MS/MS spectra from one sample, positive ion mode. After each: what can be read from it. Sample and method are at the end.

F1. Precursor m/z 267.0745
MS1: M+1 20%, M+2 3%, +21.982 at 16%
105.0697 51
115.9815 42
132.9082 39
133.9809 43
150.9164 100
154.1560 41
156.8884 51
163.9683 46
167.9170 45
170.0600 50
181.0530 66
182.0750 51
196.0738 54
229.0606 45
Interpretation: Tentative composition C13H12N2NaO3+. A better scan would help confirm this. Much of the strong signal is not assigned to this ion. Retention time: 330 s. Collision energy 15.

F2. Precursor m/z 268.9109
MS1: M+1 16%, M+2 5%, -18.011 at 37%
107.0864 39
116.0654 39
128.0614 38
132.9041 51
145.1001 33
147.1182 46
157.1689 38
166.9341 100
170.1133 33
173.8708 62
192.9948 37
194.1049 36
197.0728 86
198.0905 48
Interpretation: No formula scored well. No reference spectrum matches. Retention time: 318 s. Collision energy 15.

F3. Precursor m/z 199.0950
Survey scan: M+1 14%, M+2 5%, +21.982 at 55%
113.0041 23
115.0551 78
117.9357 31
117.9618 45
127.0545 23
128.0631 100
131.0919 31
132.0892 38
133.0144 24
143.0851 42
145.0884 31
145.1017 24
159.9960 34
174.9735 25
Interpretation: No formula scored well. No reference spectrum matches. Retention time: 270 s. Collision energy 15.

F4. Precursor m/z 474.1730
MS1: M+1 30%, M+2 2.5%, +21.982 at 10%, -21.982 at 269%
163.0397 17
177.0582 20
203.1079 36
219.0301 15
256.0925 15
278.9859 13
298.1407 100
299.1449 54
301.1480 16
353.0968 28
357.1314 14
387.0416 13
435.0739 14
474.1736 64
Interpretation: Likely formula C22H29NO9 ([M+Na]+, ion C22H29NNaO9+). Class: Organooxygen compounds. Another ion of the same compound would help confirm this. Retention time: 293 s. Collision energy 15.
Assigned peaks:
- 163.0397 C9H7O3+
- 203.1079 C13H15O2+
- 219.0301 C11H7O5+
- 298.1407 C16H21NNaO3+
- 299.1449 C13H24NaO6+
- 353.0968 C18H18NaO6+
- 474.1736 C22H29NNaO9+ precursor

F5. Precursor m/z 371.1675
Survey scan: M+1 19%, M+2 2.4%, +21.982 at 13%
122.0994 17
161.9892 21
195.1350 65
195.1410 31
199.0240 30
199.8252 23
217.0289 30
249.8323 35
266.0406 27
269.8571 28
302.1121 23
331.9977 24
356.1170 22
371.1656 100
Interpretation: Tentative composition C16H28NaO8+. A better scan would help confirm this. Much of the strong signal is not assigned to this ion. Retention time: 337 s. Collision energy 15.

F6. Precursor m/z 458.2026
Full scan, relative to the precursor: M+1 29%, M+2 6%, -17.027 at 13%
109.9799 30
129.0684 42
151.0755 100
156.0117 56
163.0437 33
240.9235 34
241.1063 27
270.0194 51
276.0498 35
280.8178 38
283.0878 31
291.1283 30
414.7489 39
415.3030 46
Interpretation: The ion is C21H32NO10+. A better scan would help confirm this. Much of the strong signal is not assigned to this ion. Retention time: 327 s. Collision energy 15.

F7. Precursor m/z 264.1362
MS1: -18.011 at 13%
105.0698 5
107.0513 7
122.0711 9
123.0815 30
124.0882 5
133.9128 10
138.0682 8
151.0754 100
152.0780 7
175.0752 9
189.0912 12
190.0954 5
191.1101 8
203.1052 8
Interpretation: By mass alone: 123.0815 C8H11O+, 105.0698 C8H9+. Tentative formulas, best first: C13H18N3O3+ (score 0.17, explains 72%). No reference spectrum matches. Retention time: 321 s. Collision energy 15.

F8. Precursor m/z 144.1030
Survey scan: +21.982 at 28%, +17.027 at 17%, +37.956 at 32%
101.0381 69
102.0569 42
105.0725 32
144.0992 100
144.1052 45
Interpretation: The ion is C7H14NO2+. A better scan would help confirm this. Retention time: 310 s. Collision energy 15.

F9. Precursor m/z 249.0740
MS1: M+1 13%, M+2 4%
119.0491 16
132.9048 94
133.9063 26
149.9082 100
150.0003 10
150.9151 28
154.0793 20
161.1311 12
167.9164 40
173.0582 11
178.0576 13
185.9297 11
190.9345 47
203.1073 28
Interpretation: Tentative composition C13H13O5+. Possibly formed in the source. Much of the strong signal is not assigned to this ion. Retention time: 289 s. Collision energy 15.

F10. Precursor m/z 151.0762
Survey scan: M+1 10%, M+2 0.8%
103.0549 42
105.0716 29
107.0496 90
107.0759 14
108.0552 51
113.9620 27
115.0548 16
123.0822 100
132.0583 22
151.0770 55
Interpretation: The ion is C9H11O2+. A better scan would help confirm this. Retention time: 321 s. Collision energy 15.

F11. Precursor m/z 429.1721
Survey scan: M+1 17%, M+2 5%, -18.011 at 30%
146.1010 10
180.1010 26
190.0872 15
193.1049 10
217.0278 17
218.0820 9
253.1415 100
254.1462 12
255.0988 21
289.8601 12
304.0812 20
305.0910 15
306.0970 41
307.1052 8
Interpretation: Losses from the precursor: C6H8O6 to 253.1415. No formula scored well. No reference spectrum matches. Retention time: 310 s. Collision energy 15.

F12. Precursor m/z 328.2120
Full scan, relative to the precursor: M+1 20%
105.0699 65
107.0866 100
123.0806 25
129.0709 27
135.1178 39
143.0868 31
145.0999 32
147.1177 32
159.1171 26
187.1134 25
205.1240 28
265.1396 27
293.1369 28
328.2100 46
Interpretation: Tentative composition C17H30NO5+. The call may need more than this one scan. Retention time: 272 s. Collision energy 15.
Assigned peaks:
- 105.0699 C8H9+
- 107.0866 C8H11+
- 123.0806 C8H11O+
- 129.0709 C10H9+
- 135.1178 C10H15+
- 143.0868 C11H11+
- 147.1177 C11H15+
- 159.1171 C12H15+
- 328.2100 C17H30NO5+ precursor

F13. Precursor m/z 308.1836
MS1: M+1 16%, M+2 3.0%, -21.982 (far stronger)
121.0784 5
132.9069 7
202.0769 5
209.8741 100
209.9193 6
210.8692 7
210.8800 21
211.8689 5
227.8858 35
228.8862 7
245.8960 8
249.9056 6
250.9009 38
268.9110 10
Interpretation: Tentative composition C15H27NNaO4+. Another ion of the same compound would help confirm this. Much of the strong signal is not assigned to this ion. Retention time: 301 s. Collision energy 15.

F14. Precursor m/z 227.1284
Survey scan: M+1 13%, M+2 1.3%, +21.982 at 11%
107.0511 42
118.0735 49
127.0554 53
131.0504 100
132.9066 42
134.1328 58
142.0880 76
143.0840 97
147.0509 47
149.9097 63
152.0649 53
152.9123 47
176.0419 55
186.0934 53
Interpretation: Tentative composition C12H19O4+. A better scan would help confirm this. Much of the strong signal is not assigned to this ion. Retention time: 297 s. Collision energy 15.

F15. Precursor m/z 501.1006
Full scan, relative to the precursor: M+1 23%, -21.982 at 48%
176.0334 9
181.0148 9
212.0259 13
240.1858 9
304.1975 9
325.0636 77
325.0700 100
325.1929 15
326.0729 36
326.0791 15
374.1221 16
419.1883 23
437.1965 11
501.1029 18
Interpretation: Tentative composition C22H22NaO12+. Retention time: 280 s. Collision energy 15.

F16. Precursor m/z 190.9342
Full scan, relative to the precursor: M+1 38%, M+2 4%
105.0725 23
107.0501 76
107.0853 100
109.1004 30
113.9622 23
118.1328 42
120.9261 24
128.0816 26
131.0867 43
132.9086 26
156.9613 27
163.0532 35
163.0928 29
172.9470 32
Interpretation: No formula scored well. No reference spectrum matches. Retention time: 309 s. Collision energy 15.

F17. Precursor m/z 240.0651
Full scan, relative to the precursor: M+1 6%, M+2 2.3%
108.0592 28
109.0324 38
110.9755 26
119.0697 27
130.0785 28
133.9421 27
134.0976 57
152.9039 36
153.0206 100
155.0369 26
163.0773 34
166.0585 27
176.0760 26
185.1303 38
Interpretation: By mass alone: 119.0697 C5H11O3+. No formula scored well. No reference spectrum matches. Retention time: 322 s. Collision energy 15.

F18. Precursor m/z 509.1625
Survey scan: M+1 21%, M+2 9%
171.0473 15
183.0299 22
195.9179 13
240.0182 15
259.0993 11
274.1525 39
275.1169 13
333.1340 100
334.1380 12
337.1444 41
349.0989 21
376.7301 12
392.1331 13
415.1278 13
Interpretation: Tentative composition C22H30NaO12+. A better scan would help confirm this. Retention time: 269 s. Collision energy 15.
Assigned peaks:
- 183.0299 C8H7O5+

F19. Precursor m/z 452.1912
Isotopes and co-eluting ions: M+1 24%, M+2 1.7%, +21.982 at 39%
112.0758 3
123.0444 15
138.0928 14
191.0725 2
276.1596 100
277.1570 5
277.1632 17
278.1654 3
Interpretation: Likely formula C22H29NO9 ([M+H]+, ion C22H30NO9+). Class: Organooxygen compounds. Retention time: 289 s. Collision energy 15.
Assigned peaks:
- 123.0444 C7H7O2+
- 138.0928 C8H12NO+
- 276.1596 C16H22NO3+
- 277.1570 C20H21O+

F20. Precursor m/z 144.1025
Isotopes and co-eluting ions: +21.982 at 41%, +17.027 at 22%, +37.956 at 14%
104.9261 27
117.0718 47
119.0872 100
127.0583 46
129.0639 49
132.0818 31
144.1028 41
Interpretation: Tentative composition C7H14NO2+. A better scan would help confirm this. Much of the strong signal is not assigned to this ion. Retention time: 335 s. Collision energy 15.

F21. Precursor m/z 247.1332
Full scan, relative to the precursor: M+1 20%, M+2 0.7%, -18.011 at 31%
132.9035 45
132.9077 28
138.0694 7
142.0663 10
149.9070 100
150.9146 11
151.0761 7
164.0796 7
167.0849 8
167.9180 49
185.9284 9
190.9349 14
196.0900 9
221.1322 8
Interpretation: The ion is C15H19O3+. A better scan would help confirm this. Much of the strong signal is not assigned to this ion. Retention time: 325 s. Collision energy 15.

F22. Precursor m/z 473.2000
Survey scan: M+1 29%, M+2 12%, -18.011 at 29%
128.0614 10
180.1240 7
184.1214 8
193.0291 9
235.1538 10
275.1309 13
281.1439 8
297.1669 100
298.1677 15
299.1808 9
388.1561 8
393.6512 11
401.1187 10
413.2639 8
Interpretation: Likely formula C20H34O11 ([M+Na]+, ion C20H34NaO11+). A better scan would help confirm this. Retention time: 332 s. Collision energy 15.
Assigned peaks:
- 235.1538 C11H23O5+
- 297.1669 C14H26NaO5+
- 299.1808 C14H28NaO5+

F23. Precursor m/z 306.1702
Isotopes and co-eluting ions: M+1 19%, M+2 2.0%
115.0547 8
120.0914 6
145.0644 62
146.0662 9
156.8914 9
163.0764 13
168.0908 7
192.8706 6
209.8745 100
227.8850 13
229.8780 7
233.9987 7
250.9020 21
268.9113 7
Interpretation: Tentative composition C17H24NO4+. Much of the strong signal is not assigned to this ion. Retention time: 337 s. Collision energy 15.

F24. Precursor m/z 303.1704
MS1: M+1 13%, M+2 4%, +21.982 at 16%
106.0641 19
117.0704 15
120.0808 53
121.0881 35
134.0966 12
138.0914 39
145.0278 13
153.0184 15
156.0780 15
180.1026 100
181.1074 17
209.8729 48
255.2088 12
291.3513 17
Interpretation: Tentative composition C17H23N2O3+. The call may need more than this one scan. Retention time: 318 s. Collision energy 15.
Assigned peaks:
- 106.0641 C7H8N+
- 117.0704 C9H9+
- 120.0808 C8H10N+
- 134.0966 C9H12N+
- 138.0914 C8H12NO+
- 145.0278 C9H5O2+
- 180.1026 C10H14NO2+
Chance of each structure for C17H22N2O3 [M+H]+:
- CCC1=C(C)C(=O)NC1=Cc1[nH]c(C)c(CCC(=O)O)c1C 0.15
- CCC1=C(CC)C(=Cc2[nH]cc(CCC(=O)O)c2C)NC1=O 0.03
- other 0.82

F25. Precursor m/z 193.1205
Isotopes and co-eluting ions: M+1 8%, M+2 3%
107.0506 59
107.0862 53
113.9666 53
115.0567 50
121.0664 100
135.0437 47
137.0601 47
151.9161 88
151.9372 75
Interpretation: Tentative composition C12H17O2+. A better scan would help confirm this. Much of the strong signal is not assigned to this ion. Retention time: 290 s. Collision energy 15.

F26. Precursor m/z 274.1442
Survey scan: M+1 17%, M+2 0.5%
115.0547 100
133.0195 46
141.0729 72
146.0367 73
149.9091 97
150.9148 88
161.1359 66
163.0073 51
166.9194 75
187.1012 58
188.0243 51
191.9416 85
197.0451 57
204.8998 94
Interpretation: Tentative composition C16H20NO3+. Much of the strong signal is not assigned to this ion. Retention time: 306 s. Collision energy 15.

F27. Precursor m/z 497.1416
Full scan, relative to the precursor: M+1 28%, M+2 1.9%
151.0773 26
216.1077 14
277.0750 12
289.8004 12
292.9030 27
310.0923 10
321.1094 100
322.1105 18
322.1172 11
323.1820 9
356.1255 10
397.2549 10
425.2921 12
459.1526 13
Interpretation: Tentative composition C24H26NaO10+. A better scan would help confirm this. Much of the strong signal is not assigned to this ion. Retention time: 317 s. Collision energy 15.

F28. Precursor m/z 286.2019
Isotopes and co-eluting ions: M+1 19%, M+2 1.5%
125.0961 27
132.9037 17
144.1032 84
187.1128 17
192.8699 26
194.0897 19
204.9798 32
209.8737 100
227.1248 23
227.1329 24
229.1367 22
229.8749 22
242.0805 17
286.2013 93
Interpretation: Tentative composition C15H28NO4+. A better scan would help confirm this. Much of the strong signal is not assigned to this ion. Retention time: 329 s. Collision energy 15.

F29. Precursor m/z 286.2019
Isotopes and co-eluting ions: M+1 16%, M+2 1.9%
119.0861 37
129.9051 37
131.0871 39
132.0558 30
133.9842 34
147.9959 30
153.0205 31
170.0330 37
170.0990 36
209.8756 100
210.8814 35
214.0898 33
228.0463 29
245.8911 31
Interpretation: No formula scored well. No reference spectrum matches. Retention time: 268 s. Collision energy 15.

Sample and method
MS platform: Waters SYNAPT G2-S
